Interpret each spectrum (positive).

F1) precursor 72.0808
72.0808 100 C4H10N+ precursor
55.0545 31 C4H7+
57.0576 10
56.0497 1
53.0389 1
Best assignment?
Likely formula C4H9N ([M+H]+, ion C4H10N+). RT 501 s.
Ranked candidates: Pyrrolidine, C1CCNC1 as [M+H]+ 0.19; 1-amino-2-methylpropan-2-ol, CC(C)(O)CN as [M+H-H2O]+ 0.05; something else 0.76

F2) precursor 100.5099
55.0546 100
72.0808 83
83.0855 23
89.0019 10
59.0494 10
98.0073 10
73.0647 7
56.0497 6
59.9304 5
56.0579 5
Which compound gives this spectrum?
No confident formula. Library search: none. RT 502 s.

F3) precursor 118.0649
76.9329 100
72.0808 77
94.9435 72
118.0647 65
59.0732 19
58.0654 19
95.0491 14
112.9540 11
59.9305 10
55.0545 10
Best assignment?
Ion formula C8H8N+; adduct and structure open. RT 502 s.

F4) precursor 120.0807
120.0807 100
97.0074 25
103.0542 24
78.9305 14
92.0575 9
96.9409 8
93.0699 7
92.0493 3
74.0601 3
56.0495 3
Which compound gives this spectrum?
Ion formula C8H10N+; adduct and structure open. RT 502 s.

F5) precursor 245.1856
245.1857 100 C12H25N2O3+ precursor
186.1124 59 C9H16NO3+
73.0283 11 C3H5O2+
199.0996 2
60.0809 1
155.0899 1
141.0916 1
86.0965 1
82.0427 1
Best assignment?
Ion formula probably C12H25N2O3+. Class: Carboxylic acids and derivatives. RT 503 s.
Ranked candidates for C12H25N2O3 [M]+: CCC(C)C(NC(=O)CC[N+](C)(C)C)C(=O)O (in silico) 0.07; CC(C)CC(NC(=O)CC[N+](C)(C)C)C(=O)O (in silico) 0.03; something else 0.90

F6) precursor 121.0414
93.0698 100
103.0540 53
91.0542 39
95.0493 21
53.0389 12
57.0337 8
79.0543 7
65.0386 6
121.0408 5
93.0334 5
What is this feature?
Ion formula probably C5H10ClO+. A better scan would help confirm this. RT 503 s.

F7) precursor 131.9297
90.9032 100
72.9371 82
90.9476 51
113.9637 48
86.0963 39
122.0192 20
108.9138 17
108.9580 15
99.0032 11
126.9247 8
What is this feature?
Reads as inorganic or metal-containing ion. RT 505 s.

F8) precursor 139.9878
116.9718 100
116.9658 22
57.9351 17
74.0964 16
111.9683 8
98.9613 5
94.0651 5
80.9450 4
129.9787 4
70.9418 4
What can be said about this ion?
Reads as inorganic or metal-containing ion. RT 506 s.

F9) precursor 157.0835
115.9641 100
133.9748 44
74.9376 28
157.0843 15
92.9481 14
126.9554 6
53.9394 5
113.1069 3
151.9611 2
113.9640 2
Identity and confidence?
Ion formula probably C6H14NaO3+. This ion alone may not settle the call. Much of the strong signal is not assigned to this ion. RT 506 s.

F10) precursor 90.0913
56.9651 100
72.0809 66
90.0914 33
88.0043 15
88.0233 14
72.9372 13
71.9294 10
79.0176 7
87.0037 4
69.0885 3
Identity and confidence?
Ion formula C4H12NO+; adduct and structure open. This ion alone may not settle the call. Much of the strong signal is not assigned to this ion. RT 507 s.

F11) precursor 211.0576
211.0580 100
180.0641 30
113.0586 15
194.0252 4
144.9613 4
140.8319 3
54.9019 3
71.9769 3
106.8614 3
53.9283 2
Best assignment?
Ion formula probably C8H12NaO5+. This ion alone may not settle the call. RT 508 s.

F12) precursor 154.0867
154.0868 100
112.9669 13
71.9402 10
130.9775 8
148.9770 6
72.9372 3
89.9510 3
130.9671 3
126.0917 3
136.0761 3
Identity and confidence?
Ion formula probably C8H12NO2+. RT 508 s.

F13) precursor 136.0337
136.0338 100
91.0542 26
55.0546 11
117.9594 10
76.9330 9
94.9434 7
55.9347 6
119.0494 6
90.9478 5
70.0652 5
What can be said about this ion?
Fragments with one fitting formula: 91.0542 C7H7+. Commonly read as 91.0542 (benzyl or tropylium), though other structures fit. No confident formula. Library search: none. RT 508 s.

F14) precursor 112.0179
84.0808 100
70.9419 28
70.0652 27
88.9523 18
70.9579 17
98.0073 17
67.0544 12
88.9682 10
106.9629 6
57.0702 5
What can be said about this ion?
Reads as inorganic or metal-containing ion. RT 509 s.

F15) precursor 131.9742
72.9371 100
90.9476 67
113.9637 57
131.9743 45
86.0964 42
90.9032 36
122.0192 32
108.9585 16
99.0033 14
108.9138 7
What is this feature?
Reads as inorganic or metal-containing ion. RT 509 s.

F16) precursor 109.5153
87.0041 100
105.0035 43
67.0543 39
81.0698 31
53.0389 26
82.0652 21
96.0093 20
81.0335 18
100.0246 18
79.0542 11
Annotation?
No confident formula. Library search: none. RT 509 s.

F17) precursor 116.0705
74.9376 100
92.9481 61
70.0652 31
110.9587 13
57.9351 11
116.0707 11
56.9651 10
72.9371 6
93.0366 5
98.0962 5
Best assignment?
Ion formula C5H10NO2+; adduct and structure open. Much of the strong signal is not assigned to this ion. RT 509 s.

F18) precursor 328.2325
283.1750 100 C12H27O7+
133.0860 62 C6H13O3+
89.0597 61 C4H9O2+
177.1122 27 C8H17O4+
328.2323 6 C14H34NO7+ precursor
195.1233 6 C8H19O5+
239.1486 5 C10H23O6+
283.2072 2
107.0705 2
87.0443 1
Annotation?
[M+NH4]+ of C14H30O7; best candidate, uncertain: CCOCCOCCOCCOCCOCCOCCO. Class: Organooxygen compounds. RT 510 s.
Ranked candidates for C14H30O7 [M+NH4]+: CCOCCOCCOCCOCCOCCOCCO 0.63; something else 0.37

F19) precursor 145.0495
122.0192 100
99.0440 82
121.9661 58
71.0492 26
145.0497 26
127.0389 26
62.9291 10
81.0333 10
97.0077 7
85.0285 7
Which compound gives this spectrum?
Ion formula C6H9O4+; adduct and structure open. RT 511 s.

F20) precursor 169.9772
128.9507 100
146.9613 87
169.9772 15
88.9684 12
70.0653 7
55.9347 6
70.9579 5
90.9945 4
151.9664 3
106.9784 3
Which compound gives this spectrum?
Reads as inorganic or metal-containing ion. RT 511 s.

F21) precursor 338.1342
166.0863 100 C9H12NO2+
120.0808 93 C8H10N+
291.8962 91
274.1183 44 C14H16N3O3+
173.0560 33 C6H9N2O4+
145.0610 32 C5H9N2O3+
127.0502 29 C5H7N2O2+
223.1073 25 C11H15N2O3+
177.1019 18 C10H13N2O+
278.8643 10
What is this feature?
[M+H]+ of C15H19N3O6; a weak lead is Asp-Gly-Phe, NC(CC(=O)O)C(=O)NCC(=O)NC(Cc1ccccc1)C(=O)O or something close to it. RT 512 s.
Ranked candidates for C15H19N3O6 [M+H]+: Asp-Gly-Phe, NC(CC(=O)O)C(=O)NCC(=O)NC(Cc1ccccc1)C(=O)O 0.61; something else 0.39

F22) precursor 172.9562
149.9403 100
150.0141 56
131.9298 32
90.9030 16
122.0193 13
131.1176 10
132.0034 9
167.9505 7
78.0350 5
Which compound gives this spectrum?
Likely iron adduct ion: FeC4H6N2Cl+. RT 513 s.

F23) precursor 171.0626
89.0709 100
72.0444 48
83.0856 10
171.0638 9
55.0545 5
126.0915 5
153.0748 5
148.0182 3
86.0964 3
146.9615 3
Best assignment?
Ion formula probably C6H12NaO4+. RT 514 s.

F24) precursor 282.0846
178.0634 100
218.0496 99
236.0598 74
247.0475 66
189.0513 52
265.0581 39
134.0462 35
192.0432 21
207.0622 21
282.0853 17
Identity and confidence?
Mass differences fit NH3 to 265.0581, H2O + NH3 to 247.0475. Fragments with one fitting formula: 134.0462 C5H4N5+. No confident formula. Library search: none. RT 515 s.

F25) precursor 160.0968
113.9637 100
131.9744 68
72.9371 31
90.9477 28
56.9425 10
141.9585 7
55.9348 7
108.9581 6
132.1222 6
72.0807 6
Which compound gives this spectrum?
Ion formula C7H14NO3+; adduct and structure open. A better scan would help confirm this. Much of the strong signal is not assigned to this ion. RT 515 s.

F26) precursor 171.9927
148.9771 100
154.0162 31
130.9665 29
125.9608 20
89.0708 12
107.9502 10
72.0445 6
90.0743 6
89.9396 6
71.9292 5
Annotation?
Reads as inorganic or metal-containing ion. RT 516 s.

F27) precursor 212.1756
86.0964 100 C5H12N+
212.1757 35 C11H22N3O+ precursor
99.0917 11 C5H11N2+
189.8807 1
140.0445 1
81.0401 1
Identity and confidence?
Likely formula C11H21N3O ([M+H]+, ion C11H22N3O+). Class: Carboxylic acids and derivatives. RT 516 s.

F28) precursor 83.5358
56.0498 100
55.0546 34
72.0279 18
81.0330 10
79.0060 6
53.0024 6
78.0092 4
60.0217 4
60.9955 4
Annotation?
No confident formula. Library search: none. RT 518 s.

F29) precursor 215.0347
169.0293 100 C5H11Cl2N2+
118.0417 59 C5H9ClN+
128.0706 39
215.0347 30 C6H13Cl2N2O2+ precursor
162.0315 17
84.0807 14 C5H10N+
99.0916 11 C5H11N2+
82.0651 9 C5H8N+
164.0472 7 C6H11ClNO2+
70.0651 5 C4H8N+
Which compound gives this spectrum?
Likely formula C6H12Cl2N2O2 ([M+H]+, ion C6H13Cl2N2O2+). Class: Carboxylic acids and derivatives. RT 519 s.
Ranked candidates for C6H12Cl2N2O2 [M+H]+: 2,6-bis(chloroamino)hexanoic acid, O=C(O)C(CCCCNCl)NCl 0.53; 2-amino-6-(dichloroamino)hexanoic acid, NC(CCCCN(Cl)Cl)C(=O)O 0.16; something else 0.31

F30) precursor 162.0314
162.0316 100 C6H9ClNO2+ precursor
127.0628 73
82.0650 9 C5H8N+
121.0283 8
144.0556 5
116.0260 4 C5H7ClN+
98.0604 4 C5H8NO+
144.0449 3
112.0395 3
55.0545 2
Best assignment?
Ion formula probably C6H9ClNO2+. May be an in-source fragment. RT 520 s.

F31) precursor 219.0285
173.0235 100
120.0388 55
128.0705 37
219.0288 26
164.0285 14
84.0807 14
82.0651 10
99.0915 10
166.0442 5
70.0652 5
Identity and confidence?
Mass differences fit CH2O2 to 173.0235. Fragments with one fitting formula: 70.0652 C4H8N+. No confident formula. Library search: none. RT 520 s.

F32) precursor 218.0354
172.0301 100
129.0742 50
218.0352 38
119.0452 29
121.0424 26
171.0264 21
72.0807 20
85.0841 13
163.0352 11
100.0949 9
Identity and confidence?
Mass differences fit CH2O2 to 172.0301. No confident formula. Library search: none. RT 520 s.

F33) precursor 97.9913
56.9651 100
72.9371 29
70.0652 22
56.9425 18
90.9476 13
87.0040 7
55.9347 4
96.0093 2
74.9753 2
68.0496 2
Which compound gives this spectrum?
Reads as inorganic or metal-containing ion. RT 521 s.

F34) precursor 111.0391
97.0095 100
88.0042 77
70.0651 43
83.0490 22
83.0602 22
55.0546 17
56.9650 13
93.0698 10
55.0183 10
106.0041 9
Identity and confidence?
No confident formula. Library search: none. RT 521 s.

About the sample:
Organism: Homo sapiens
Sample: method: LC-MS/MS positive, data-dependent MS2 setting IE1; material: serum
Study: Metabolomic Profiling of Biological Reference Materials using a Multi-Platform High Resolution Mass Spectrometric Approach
